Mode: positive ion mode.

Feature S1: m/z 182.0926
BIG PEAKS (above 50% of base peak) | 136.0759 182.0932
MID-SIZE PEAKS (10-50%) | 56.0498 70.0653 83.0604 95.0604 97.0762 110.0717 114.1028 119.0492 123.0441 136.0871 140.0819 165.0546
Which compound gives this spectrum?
Best ion formula, uncertain: C8H12N3O2+. Retention time: 5.3 min.
Ranked candidates for C8H11N3O2 [M+H]+: 0.13 CC(=O)C(=O)NCCc1cnc[nH]1 (in silico); 0.03 2-(ethenylamino)-3-(1H-imidazol-5-yl)propanoic acid, C=CNC(Cc1cnc[nH]1)C(=O)O; 0.84 none of these
Peak assignments: 182.0932 precursor; 140.0819 C6H10N3O+; 136.0871 C7H10N3+; 123.0441 C7H7O2+; 110.0717 C5H8N3+; 97.0762 C5H9N2+; 95.0604 C5H7N2+; 83.0604 C4H7N2+; 70.0653 C4H8N+; 56.0498 C3H6N+

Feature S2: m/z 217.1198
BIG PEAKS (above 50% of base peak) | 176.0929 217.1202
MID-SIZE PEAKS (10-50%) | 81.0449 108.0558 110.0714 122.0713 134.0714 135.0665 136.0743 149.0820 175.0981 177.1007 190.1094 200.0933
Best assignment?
Best ion formula, uncertain: C10H13N6+. Retention time: 5.3 min.
Peak assignments: 217.1202 precursor; 200.0933 C10H10N5+; 190.1094 C9H12N5+; 177.1007 C8H11N5+•; 176.0929 C8H10N5+; 175.0981 C9H11N4+; 149.0820 C7H9N4+; 136.0743 C6H8N4+•; 135.0665 C6H7N4+; 134.0714 C7H8N3+; 122.0713 C6H8N3+; 110.0714 C5H8N3+; 108.0558 C5H6N3+; 81.0449 C4H5N2+

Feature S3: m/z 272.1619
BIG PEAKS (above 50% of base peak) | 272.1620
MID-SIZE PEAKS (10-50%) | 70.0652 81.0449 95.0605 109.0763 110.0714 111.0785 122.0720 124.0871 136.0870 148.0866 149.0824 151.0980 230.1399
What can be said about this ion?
Best ion formula, uncertain: C13H18N7+. Retention time: 5.5 min.
Peak assignments: 272.1620 precursor; 230.1399 C12H16N5+; 151.0980 C7H11N4+; 149.0824 C7H9N4+; 148.0866 C8H10N3+; 136.0870 C7H10N3+; 124.0871 C6H10N3+; 122.0720 C6H8N3+; 110.0714 C5H8N3+; 109.0763 C6H9N2+; 95.0605 C5H7N2+; 81.0449 C4H5N2+; 70.0652 C4H8N+

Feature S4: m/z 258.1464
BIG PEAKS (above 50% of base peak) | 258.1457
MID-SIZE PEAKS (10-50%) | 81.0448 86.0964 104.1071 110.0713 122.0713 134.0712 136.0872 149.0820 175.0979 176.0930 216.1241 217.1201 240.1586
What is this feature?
Best ion formula, uncertain: C12H16N7+. Another ion of the same compound would help confirm this. Retention time: 5.2 min.
Peak assignments: 258.1457 precursor; 217.1201 C10H13N6+; 216.1241 C11H14N5+; 176.0930 C8H10N5+; 175.0979 C9H11N4+; 149.0820 C7H9N4+; 136.0872 C7H10N3+; 134.0712 C7H8N3+; 122.0713 C6H8N3+; 110.0713 C5H8N3+; 86.0964 C5H12N+; 81.0448 C4H5N2+

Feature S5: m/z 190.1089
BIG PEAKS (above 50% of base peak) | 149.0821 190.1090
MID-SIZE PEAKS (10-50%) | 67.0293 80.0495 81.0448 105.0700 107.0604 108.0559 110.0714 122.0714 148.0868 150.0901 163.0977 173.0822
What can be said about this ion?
The ion is C9H12N5+. A better scan would help confirm this. Retention time: 5.4 min.
Peak assignments: 190.1090 precursor; 173.0822 C9H9N4+; 163.0977 C8H11N4+; 150.0901 C7H10N4+•; 149.0821 C7H9N4+; 148.0868 C8H10N3+; 122.0714 C6H8N3+; 110.0714 C5H8N3+; 108.0559 C5H6N3+; 107.0604 C6H7N2+; 81.0448 C4H5N2+; 80.0495 C5H6N+; 67.0293 C3H3N2+

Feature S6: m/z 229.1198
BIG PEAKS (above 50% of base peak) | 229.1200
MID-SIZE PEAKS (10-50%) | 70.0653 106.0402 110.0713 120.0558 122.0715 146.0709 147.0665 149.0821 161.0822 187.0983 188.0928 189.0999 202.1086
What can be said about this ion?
Best ion formula, uncertain: C11H13N6+. Retention time: 5.3 min.
Peak assignments: 229.1200 precursor; 202.1086 C10H12N5+; 188.0928 C9H10N5+; 187.0983 C10H11N4+; 161.0822 C8H9N4+; 149.0821 C7H9N4+; 147.0665 C7H7N4+; 146.0709 C8H8N3+; 122.0715 C6H8N3+; 120.0558 C6H6N3+; 110.0713 C5H8N3+; 106.0402 C5H4N3+; 70.0653 C4H8N+

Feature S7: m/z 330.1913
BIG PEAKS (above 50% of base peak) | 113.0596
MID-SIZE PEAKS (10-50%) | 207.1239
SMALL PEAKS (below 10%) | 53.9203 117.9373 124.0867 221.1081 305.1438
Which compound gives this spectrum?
Low-mass fragments fit 124.0867 C6H10N3+, 113.0596 C6H9O2+. Tentative formulas, best first: C16H28NO6+, score 0.34. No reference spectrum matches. Retention time: 5.4 min.

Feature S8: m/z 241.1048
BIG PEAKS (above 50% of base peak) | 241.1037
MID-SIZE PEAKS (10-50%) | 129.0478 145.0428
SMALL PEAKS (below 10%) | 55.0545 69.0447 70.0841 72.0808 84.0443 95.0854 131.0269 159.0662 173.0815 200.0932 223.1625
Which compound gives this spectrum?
Low-mass fragments fit 159.0662 C8H7N4+, 95.0854 C7H11+, 84.0443 C4H6NO+, 72.0808 C4H10N+, 69.0447 C3H5N2+, 55.0545 C4H7+. No formula scored well. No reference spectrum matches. Retention time: 5.6 min.

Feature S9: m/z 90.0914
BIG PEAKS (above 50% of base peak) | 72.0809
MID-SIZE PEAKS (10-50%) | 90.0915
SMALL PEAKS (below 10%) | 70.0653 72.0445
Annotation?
[M+H]+ of C4H11NO; a weak lead is Dimethylethanolamine, CN(C)CCO or something close to it. Retention time: 5.5 min.
Ranked candidates for C4H11NO [M+H]+: 0.47 Dimethylethanolamine, CN(C)CCO; 0.53 none of these
Peak assignments: 90.0915 precursor; 72.0809 C4H10N+

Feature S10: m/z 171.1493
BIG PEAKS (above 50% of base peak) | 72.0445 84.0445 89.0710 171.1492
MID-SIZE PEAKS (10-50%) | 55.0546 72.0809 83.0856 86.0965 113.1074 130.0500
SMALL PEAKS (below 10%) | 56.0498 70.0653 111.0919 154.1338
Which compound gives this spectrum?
Best ion formula, uncertain: C9H19N2O+. Retention time: 5.3 min.
Peak assignments: 171.1492 precursor; 113.1074 C6H13N2+; 111.0919 C6H11N2+; 89.0710 C3H9N2O+; 86.0965 C5H12N+; 84.0445 C4H6NO+; 83.0856 C6H11+; 72.0809 C4H10N+; 72.0445 C3H6NO+; 70.0653 C4H8N+; 56.0498 C3H6N+; 55.0546 C4H7+

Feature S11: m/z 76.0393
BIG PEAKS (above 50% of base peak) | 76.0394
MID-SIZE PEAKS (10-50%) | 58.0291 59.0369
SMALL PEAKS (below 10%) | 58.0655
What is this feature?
Ion C2H6NO2+, likely [M+H]+ of C2H5NO2; structure open. Retention time: 5.4 min.
Ranked candidates for C2H5NO2 [M+H]+: 0.22 aci-nitroethane, CC=[N+]([O-])O; 0.11 Acetohydroxamic acid, CC(=O)NO; 0.04 N-hydroxy-N-methylformamide, CN(O)C=O; 0.03 N-methoxymethanimine oxide, C=[N+]([O-])OC; 0.60 none of these
Peak assignments: 76.0394 precursor; 58.0291 C2H4NO+

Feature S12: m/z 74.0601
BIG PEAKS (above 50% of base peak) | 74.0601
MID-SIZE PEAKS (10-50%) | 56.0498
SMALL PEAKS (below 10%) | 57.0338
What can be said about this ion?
Tentatively Aminoacetone, CC(=O)CN (C3H7NO, [M+H]+). Retention time: 5.4 min.
Ranked candidates for C3H7NO [M+H]+: 0.52 Aminoacetone, CC(=O)CN; 0.48 none of these
Peak assignments: 74.0601 precursor; 57.0338 C3H5O+; 56.0498 C3H6N+

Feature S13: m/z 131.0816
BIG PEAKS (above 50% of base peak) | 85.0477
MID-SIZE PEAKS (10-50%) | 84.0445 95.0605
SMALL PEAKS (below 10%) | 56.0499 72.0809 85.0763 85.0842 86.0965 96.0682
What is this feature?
Ion C5H11N2O2+, likely [M+H]+ of C5H10N2O2; structure open. Some main peaks are unassigned, so the spectrum may be mixed. Retention time: 5.3 min.

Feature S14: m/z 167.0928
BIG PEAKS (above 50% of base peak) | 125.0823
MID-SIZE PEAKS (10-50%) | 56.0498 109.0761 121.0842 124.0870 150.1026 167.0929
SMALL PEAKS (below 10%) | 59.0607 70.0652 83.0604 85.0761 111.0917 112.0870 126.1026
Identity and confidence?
Ion C7H11N4O+, likely [M+H]+ of C7H10N4O; structure open. Likely class: Organonitrogen compounds. Retention time: 5.2 min.
Ranked candidates for C7H10N4O [M+H]+: 0.09 CC(=O)Nc1nc(C)nc(C)n1 (in silico); 0.05 CC(=O)Nc1nnc(C)c(C)n1 (in silico); 0.04 N-(4-amino-2-methylpyrimidin-5-yl)acetamide, CC(=O)Nc1cnc(C)nc1N; 0.82 none of these
Peak assignments: 167.0929 precursor; 125.0823 C5H9N4+; 124.0870 C6H10N3+; 112.0870 C5H10N3+; 111.0917 C6H11N2+; 109.0761 C6H9N2+; 85.0761 C4H9N2+; 83.0604 C4H7N2+; 70.0652 C4H8N+; 59.0607 C2H7N2+; 56.0498 C3H6N+

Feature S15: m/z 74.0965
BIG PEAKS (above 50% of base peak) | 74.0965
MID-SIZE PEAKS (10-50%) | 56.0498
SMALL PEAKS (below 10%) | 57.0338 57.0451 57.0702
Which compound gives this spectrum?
Best ion formula, uncertain: C4H12N+. Retention time: 5.6 min.

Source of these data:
Source: Mus musculus
Acquired on: Q Exactive
Sample: material: small intestine contents; treatment: Trypanosoma cruzi infection; time: 89 days post infection; method: C8 reverse phase, positive mode, Q Exactive ddMS2
Dataset: Mice GIMap Small-Intestine Positive
Repository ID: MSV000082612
